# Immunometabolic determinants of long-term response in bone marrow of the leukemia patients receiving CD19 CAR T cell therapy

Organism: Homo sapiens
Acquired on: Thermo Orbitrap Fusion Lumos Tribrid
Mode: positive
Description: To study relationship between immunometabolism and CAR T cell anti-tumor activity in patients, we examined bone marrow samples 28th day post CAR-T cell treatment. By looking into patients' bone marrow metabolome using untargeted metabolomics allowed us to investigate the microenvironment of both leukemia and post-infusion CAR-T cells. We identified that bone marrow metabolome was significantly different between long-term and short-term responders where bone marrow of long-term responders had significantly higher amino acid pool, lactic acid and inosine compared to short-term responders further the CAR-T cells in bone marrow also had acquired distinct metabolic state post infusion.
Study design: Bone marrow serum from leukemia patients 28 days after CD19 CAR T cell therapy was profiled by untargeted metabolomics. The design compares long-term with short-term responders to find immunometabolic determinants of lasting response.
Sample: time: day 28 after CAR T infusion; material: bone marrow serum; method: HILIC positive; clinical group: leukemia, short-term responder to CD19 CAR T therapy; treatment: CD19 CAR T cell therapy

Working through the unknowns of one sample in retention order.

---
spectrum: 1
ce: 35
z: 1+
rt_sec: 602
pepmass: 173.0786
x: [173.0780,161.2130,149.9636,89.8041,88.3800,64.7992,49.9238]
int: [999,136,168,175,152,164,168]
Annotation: The ion is C6H14NaO4+. This ion alone may not settle the call.

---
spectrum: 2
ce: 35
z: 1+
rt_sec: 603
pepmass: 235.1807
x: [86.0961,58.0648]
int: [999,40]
ion: ["C5H12N+","C3H8N+"]
Annotation: Ion C14H23N2O+, likely [M+H]+ of C14H22N2O; structure open.

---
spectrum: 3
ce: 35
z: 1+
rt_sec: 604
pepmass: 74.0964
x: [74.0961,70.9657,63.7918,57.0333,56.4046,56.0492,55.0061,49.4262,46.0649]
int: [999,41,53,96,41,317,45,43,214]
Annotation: The ion is C4H12N+. This scan alone may not settle the call.

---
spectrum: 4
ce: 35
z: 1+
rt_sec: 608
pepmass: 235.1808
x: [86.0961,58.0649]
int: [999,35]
ion: ["C5H12N+",null]
Annotation: Ion C14H23N2O+, likely [M+H]+ of C14H22N2O; structure open.

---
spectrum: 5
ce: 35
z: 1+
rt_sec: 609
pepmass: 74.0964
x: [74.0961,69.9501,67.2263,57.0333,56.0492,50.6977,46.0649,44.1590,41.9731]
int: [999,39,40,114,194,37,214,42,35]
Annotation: The ion is C4H12N+. This scan alone may not settle the call.

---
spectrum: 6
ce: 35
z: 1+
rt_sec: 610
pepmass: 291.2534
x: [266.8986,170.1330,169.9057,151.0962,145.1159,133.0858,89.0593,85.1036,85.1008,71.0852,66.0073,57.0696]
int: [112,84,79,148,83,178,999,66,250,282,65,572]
ion: [null,null,null,"C6H15O4+",null,null,null,null,"C6H13+","C5H11+",null,"C4H9+"]
Annotation: Likely 2-[2-(2-decoxyethoxy)ethoxy]ethanol, CCCCCCCCCCOCCOCCOCCO or a close isomer (C16H34O4, [M+H]+). Likely class: Organooxygen compounds.
Structure candidates for C16H34O4 [M+H]+, most likely first: 2-[2-(2-decoxyethoxy)ethoxy]ethanol, CCCCCCCCCCOCCOCCOCCO (72%); other (28%)

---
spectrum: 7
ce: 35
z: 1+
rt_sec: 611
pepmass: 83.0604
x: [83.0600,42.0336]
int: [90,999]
ion: ["C4H7N2+ (precursor)","C2H4N+"]
Annotation: The ion is C4H7N2+. Possibly formed in the source.

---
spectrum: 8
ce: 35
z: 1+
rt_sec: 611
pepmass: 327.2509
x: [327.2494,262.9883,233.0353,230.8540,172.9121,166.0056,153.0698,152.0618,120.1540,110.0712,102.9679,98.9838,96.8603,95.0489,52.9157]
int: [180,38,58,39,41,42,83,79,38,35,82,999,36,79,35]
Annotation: The ion is C17H36NaO4+. This ion alone may not settle the call.

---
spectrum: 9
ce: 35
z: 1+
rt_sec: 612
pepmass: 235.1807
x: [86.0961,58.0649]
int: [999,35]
ion: ["C5H12N+",null]
Annotation: Ion C14H23N2O+, likely [M+H]+ of C14H22N2O; structure open.

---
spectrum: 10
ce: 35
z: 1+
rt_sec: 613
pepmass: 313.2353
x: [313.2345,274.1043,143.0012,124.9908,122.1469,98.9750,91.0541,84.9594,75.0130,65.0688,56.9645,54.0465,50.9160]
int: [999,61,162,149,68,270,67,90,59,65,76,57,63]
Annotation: The ion is C16H34NaO4+. This ion alone may not settle the call.

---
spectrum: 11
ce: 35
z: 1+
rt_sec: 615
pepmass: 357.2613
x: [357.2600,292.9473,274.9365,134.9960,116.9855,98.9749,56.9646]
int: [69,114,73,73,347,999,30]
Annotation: The ion is C18H38NaO5+. This ion alone may not settle the call. Some main peaks are unassigned, so the spectrum may be mixed.

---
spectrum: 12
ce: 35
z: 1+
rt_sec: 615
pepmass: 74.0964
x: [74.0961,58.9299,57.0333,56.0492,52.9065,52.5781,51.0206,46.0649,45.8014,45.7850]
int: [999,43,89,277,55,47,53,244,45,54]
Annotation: The ion is C4H12N+.

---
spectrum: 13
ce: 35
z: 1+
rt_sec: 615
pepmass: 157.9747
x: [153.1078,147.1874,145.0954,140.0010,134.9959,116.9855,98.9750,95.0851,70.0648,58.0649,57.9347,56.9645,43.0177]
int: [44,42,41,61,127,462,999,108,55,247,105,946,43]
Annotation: Reads as inorganic or metal-containing ion. The spectrum may be mixed.

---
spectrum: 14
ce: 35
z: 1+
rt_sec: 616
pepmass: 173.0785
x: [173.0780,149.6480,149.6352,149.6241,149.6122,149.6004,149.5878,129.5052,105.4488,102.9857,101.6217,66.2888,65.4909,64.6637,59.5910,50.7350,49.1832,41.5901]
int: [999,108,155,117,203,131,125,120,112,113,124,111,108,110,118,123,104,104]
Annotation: The ion is C6H14NaO4+. This ion alone may not settle the call. Some main peaks are unassigned, so the spectrum may be mixed.

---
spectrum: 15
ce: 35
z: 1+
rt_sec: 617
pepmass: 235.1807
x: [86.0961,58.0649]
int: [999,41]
ion: ["C5H12N+","C3H8N+"]
Annotation: Ion C14H23N2O+, likely [M+H]+ of C14H22N2O; structure open.
